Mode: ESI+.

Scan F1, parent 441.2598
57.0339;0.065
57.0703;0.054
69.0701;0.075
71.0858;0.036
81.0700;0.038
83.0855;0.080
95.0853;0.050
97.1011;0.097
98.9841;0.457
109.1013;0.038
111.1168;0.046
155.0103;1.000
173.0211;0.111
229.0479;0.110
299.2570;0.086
A weak lead: LPG O-14:1, C20H41O8P, [M+H]+. Observed at 5.9 min.
Fragment ions: 57.0339 C3H5O+; 57.0703 C4H9+; 69.0701 C5H9+; 83.0855 C6H11+; 95.0853 C7H11+; 97.1011 C7H13+; 98.9841 H4O4P+; 111.1168 C8H15+; 155.0103 C3H8O5P+; 173.0211 C3H10O6P+; 229.0479 C6H14O7P+; 299.2570 C18H35O3+

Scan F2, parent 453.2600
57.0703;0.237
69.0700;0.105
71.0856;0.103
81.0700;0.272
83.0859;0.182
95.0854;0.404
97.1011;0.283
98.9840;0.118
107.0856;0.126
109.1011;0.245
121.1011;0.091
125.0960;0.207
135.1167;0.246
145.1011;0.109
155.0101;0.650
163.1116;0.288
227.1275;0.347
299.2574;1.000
Ion formula probably C21H42O8P+. Likely class: Glycerophospholipids. Observed at 6.0 min.
Fragment ions: 57.0703 C4H9+; 69.0700 C5H9+; 71.0856 C5H11+; 81.0700 C6H9+; 83.0859 C6H11+; 95.0854 C7H11+; 97.1011 C7H13+; 98.9840 H4O4P+; 107.0856 C8H11+; 109.1011 C8H13+; 121.1011 C9H13+; 125.0960 C8H13O+; 135.1167 C10H15+; 145.1011 C11H13+; 155.0101 C3H8O5P+; 163.1116 C11H15O+; 227.1275 C12H19O4+; 299.2574 C18H35O3+

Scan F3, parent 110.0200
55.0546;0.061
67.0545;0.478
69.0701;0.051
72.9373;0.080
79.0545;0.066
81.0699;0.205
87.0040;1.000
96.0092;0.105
Not annotated. Observed at 6.0 min.

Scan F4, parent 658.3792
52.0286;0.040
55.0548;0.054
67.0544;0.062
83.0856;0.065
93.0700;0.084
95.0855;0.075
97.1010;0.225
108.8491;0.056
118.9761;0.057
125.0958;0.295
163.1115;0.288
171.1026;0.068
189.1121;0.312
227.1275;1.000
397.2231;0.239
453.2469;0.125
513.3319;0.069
Likely formula C33H52O12 ([M+NH4]+, ion C33H56NO12+). Observed at 6.0 min.
Fragment ions: 55.0548 C4H7+; 67.0544 C5H7+; 83.0856 C6H11+; 93.0700 C7H9+; 95.0855 C7H11+; 97.1010 C7H13+; 125.0958 C8H13O+; 163.1115 C11H15O+; 189.1121 C9H17O4+; 227.1275 C12H19O4+; 397.2231 C21H33O7+; 453.2469 C24H37O8+

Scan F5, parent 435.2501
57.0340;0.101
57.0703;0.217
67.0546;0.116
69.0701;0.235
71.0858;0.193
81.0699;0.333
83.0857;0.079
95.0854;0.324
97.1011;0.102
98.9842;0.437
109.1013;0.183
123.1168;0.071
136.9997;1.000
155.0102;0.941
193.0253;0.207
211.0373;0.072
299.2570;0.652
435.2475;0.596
Tentative formulas, best first: C21H40O7P+, score 0.78. The first would be C21H39O7P as [M+H]+. Under C21H40O7P+: fragments: 299.2570 C18H35O3+, 211.0373 C6H12O6P+, 193.0253 C6H10O5P+, 155.0102 C3H8O5P+, 136.9997 C3H6O4P+, 123.1168 C9H15+, 109.1013 C8H13+, 98.9842 H4O4P+, 97.1011 C7H13+, 95.0854 C7H11+, 83.0857 C6H11+, 81.0699 C6H9+, 71.0858 C5H11+, 69.0701 C5H9+, 67.0546 C5H7+, 57.0703 C4H9+, 57.0340 C3H5O+. Observed at 6.0 min.

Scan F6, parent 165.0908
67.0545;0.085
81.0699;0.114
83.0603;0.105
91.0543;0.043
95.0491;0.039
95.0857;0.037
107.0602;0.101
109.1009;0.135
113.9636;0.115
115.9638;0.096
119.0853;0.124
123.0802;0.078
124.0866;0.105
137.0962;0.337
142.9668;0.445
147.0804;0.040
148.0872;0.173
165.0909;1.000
Likely formula C10H12O2 ([M+H]+, ion C10H13O2+). Observed at 6.0 min.

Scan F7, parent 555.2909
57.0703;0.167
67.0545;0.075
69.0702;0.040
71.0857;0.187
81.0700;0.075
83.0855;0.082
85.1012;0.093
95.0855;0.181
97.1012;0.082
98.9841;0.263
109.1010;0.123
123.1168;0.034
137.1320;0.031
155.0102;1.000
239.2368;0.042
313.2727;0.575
Probably LPI 16:0, C25H49O12P, as [M+H-H2O]+. Observed at 6.1 min.
Fragment ions: 57.0703 C4H9+; 67.0545 C5H7+; 69.0702 C5H9+; 71.0857 C5H11+; 81.0700 C6H9+; 83.0855 C6H11+; 85.1012 C6H13+; 95.0855 C7H11+; 97.1012 C7H13+; 98.9841 H4O4P+; 109.1010 C8H13+; 155.0102 C3H8O5P+; 239.2368 C16H31O+; 313.2727 C19H37O3+

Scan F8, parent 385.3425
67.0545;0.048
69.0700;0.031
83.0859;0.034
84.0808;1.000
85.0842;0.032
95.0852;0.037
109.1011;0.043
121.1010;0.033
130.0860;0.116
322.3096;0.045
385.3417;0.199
Likely formula C22H44N2O3 ([M+H]+, ion C22H45N2O3+). Likely class: Carboxylic acids and derivatives. Observed at 6.1 min.
Fragment ions: 67.0545 C5H7+; 84.0808 C5H10N+; 109.1011 C8H13+; 130.0860 C6H12NO2+; 322.3096 C21H40NO+ (CH5NO2 lost); 385.3417 precursor
Structure candidates for C22H44N2O3 [M+H]+, most likely first: 0.18 2-amino-6-(hexadecanoylamino)hexanoic acid, CCCCCCCCCCCCCCCC(=O)NCCCCC(N)C(=O)O; 0.12 Lys-C16:0, CCCCCCCCCCCCCCCC(=O)NC(CCCCN)C(=O)O; 0.70 other

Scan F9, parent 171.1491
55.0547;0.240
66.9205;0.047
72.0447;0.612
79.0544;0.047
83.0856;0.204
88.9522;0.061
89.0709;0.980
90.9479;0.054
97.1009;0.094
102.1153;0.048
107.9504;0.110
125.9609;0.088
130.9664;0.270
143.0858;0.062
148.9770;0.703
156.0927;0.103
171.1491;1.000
[M+H]+ of C9H18N2O; best candidate, uncertain: 3-Cyclohexyl-1,1-dimethylurea, CN(C)C(=O)NC1CCCCC1. Observed at 6.1 min.
Fragment ions: 55.0547 C4H7+; 72.0447 C3H6NO+ (C6H13N lost); 79.0544 C6H7+ (C3H12N2O lost); 83.0856 C6H11+ (C3H8N2O lost); 89.0709 C3H9N2O+ (C6H10 lost); 97.1009 C7H13+ (C2H6N2O lost); 171.1491 precursor
Structure candidates for C9H18N2O [M+H]+, most likely first: 0.58 3-Cyclohexyl-1,1-dimethylurea, CN(C)C(=O)NC1CCCCC1; 0.42 other

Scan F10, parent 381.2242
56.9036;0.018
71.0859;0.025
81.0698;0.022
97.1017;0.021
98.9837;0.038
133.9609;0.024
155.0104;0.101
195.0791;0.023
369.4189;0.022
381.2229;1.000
Likely formula C19H34O6 ([M+Na]+, ion C19H34NaO6+). Likely class: Fatty Acyls. This ion alone may not settle the call. Observed at 6.2 min.
Fragment ions: 71.0859 C5H11+; 81.0698 C6H9+; 97.1017 C7H13+; 381.2229 precursor

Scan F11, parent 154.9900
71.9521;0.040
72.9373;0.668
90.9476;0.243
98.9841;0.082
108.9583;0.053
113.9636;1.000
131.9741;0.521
Reads as inorganic or metal-containing ion. Observed at 6.2 min.

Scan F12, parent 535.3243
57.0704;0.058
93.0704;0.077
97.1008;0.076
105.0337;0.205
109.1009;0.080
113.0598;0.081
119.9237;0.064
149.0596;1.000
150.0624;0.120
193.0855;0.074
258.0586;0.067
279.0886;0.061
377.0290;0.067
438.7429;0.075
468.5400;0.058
By mass alone: 113.0598 C6H9O2+, 109.1009 C8H13+, 97.1008 C7H13+, 93.0704 C7H9+, 57.0704 C4H9+. Observed at 6.2 min.

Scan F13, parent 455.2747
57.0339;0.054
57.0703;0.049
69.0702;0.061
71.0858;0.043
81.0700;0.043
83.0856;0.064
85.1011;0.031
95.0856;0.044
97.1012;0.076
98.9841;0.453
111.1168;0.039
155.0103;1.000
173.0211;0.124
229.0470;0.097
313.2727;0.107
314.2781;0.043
A weak lead: LPG O-15:1, C21H43O8P, [M+H]+. Observed at 6.2 min.
Fragment ions: 57.0339 C3H5O+; 57.0703 C4H9+; 69.0702 C5H9+; 71.0858 C5H11+; 81.0700 C6H9+; 83.0856 C6H11+; 95.0856 C7H11+; 97.1012 C7H13+; 98.9841 H4O4P+; 155.0103 C3H8O5P+; 173.0211 C3H10O6P+; 229.0470 C6H14O7P+; 313.2727 C19H37O3+

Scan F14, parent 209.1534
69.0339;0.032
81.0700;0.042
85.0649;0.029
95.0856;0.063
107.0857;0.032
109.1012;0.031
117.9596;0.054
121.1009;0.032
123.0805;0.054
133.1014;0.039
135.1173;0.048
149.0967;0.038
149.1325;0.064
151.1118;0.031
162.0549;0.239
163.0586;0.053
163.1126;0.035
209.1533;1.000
Composition C13H21O2+; not identified further. Observed at 6.2 min.
Fragment ions: 69.0339 C4H5O+; 81.0700 C6H9+; 85.0649 C5H9O+; 95.0856 C7H11+; 107.0857 C8H11+; 109.1012 C8H13+; 121.1009 C9H13+ (C4H8O2 lost); 123.0805 C8H11O+ (C5H10O lost); 133.1014 C10H13+ (C3H8O2 lost); 135.1173 C10H15+ (C3H6O2 lost); 149.0967 C10H13O+ (C3H8O lost); 149.1325 C11H17+ (C2H4O2 lost); 151.1118 C10H15O+ (C3H6O lost); 163.1126 C11H15O+ (C2H6O lost); 209.1533 precursor
Structure candidates for C13H20O2 [M+H]+, most likely first: 0.36 CC(=O)C=CC12OC1(C)CCCC2(C)C; 0.09 hydroxy-beta-ionone, CC(=O)C=CC1=C(C)CC(O)CC1(C)C; 0.05 methyl 9-methylspiro[4.5]dec-7-ene-10-carboxylate, COC(=O)C1C(C)C=CCC12CCCC2; 0.50 other

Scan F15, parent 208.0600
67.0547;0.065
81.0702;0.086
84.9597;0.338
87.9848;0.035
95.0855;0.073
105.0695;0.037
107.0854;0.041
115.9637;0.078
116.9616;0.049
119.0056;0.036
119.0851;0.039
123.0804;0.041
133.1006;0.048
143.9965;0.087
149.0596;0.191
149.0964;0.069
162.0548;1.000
Likely formula C10H9NO4 ([M+H]+, ion C10H10NO4+). Observed at 6.3 min.
Fragment ions: 67.0547 C5H7+; 149.0596 C9H9O2+ (CHNO2 lost); 162.0548 C9H8NO2+ (CH2O2 lost)

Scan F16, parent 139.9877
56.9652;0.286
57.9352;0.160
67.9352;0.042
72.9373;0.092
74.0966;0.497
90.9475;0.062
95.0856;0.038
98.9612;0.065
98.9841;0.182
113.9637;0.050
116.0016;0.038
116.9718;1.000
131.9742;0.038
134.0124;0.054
Reads as inorganic or metal-containing ion. A better scan would help confirm this. Observed at 6.3 min.

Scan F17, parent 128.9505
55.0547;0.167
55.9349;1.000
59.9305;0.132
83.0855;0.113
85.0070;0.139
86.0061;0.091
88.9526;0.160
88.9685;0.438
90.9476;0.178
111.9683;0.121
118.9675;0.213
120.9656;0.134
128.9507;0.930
Reads as inorganic or metal-containing ion. Observed at 6.3 min.

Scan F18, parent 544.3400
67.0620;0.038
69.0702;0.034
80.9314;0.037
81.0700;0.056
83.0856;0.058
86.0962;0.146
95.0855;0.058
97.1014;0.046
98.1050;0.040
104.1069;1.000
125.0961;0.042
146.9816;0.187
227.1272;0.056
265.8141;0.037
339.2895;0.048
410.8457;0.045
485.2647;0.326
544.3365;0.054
By mass alone: 104.1069 C5H14NO+, 95.0855 C7H11+, 86.0962 C5H12N+, 83.0856 C6H11+, 81.0700 C6H9+. Observed at 6.4 min.

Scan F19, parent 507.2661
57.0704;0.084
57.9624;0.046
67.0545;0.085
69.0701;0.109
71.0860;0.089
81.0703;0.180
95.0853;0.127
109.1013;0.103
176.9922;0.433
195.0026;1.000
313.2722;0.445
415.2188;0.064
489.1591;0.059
Probably LPG 16:0, C22H45O9P, as [M+Na]+. Observed at 6.4 min.
Fragment ions: 57.0704 C4H9+; 67.0545 C5H7+; 69.0701 C5H9+; 71.0860 C5H11+; 81.0703 C6H9+; 95.0853 C7H11+; 109.1013 C8H13+; 176.9922 C3H7NaO5P+; 195.0026 C3H9NaO6P+

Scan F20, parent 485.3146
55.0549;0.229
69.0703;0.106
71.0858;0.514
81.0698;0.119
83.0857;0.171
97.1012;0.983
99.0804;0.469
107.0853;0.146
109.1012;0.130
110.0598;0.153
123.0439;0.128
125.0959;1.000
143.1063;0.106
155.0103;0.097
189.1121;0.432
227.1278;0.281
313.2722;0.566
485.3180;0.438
By mass alone: 143.1063 C8H15O2+, 125.0959 C8H13O+, 123.0439 C7H7O2+, 110.0598 C6H8NO+, 109.1012 C8H13+, 107.0853 C8H11+, 99.0804 C6H11O+, 97.1012 C7H13+, 83.0857 C6H11+, 81.0698 C6H9+, 71.0858 C5H11+, 69.0703 C5H9+. Observed at 6.4 min.

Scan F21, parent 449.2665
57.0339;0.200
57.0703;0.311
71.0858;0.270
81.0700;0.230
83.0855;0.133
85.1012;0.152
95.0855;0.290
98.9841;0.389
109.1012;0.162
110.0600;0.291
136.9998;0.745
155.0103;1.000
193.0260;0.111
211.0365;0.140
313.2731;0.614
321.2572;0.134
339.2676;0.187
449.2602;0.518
By mass alone: 110.0600 C6H8NO+, 109.1012 C8H13+, 95.0855 C7H11+, 85.1012 C6H13+, 83.0855 C6H11+, 81.0700 C6H9+, 71.0858 C5H11+, 57.0703 C4H9+, 57.0339 C3H5O+. Observed at 6.4 min.

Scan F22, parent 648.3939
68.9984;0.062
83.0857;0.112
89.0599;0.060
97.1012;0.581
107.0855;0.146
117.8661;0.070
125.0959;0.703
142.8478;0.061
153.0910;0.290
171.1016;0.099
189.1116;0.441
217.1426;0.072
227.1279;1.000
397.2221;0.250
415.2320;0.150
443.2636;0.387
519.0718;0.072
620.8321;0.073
Likely formula C32H54O12 ([M+NH4]+, ion C32H58NO12+). Observed at 6.5 min.
Fragment ions: 83.0857 C6H11+; 89.0599 C4H9O2+; 97.1012 C7H13+; 107.0855 C8H11+; 125.0959 C8H13O+; 153.0910 C9H13O2+; 171.1016 C9H15O3+; 189.1116 C9H17O4+; 217.1426 C11H21O4+; 227.1279 C12H19O4+; 397.2221 C21H33O7+; 415.2320 C21H35O8+; 443.2636 C23H39O8+

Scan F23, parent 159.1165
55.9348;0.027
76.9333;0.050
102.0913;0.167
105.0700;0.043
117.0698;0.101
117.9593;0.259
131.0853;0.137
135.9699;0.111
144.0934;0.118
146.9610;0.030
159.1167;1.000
Composition C12H15+; not identified further. A better scan would help confirm this. Observed at 6.5 min.

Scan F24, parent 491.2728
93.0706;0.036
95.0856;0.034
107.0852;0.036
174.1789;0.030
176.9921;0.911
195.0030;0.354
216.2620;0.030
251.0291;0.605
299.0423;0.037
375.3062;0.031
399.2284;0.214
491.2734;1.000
Probably LPG O-16:1, C22H45O8P, as [M+Na]+. Observed at 6.6 min.
Fragment ions: 176.9921 C3H7NaO5P+; 195.0030 C3H9NaO6P+; 251.0291 C6H13NaO7P+; 491.2734 precursor

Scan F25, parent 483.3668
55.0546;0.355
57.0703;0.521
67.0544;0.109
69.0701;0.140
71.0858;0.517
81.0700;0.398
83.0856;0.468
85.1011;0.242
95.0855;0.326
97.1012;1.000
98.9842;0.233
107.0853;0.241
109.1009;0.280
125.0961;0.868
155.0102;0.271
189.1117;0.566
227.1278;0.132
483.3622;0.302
Tentative formulas, best first: C28H51O6+, score 0.84. The first would be C28H50O6 as [M+H]+. Under C28H51O6+: fragments: 227.1278 C12H19O4+, 189.1117 C9H17O4+, 125.0961 C8H13O+, 109.1009 C8H13+, 107.0853 C8H11+, 97.1012 C7H13+, 95.0855 C7H11+, 85.1011 C6H13+, 83.0856 C6H11+, 81.0700 C6H9+, 71.0858 C5H11+, 69.0701 C5H9+, 67.0544 C5H7+, 57.0703 C4H9+, 55.0546 C4H7+. Observed at 6.7 min.

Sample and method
Organism or sample type: Homo sapiens
Acquired on: Q Exactive
Method: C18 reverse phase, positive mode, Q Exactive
Time: visit 1
Extract: ethanol-water (9:1)
Treatment: sleep restriction/sleep loss
Material: stool
Title: ONR Primary - Stool
Tags: metabolomics, GNPS, Humans, Sleep
MassIVE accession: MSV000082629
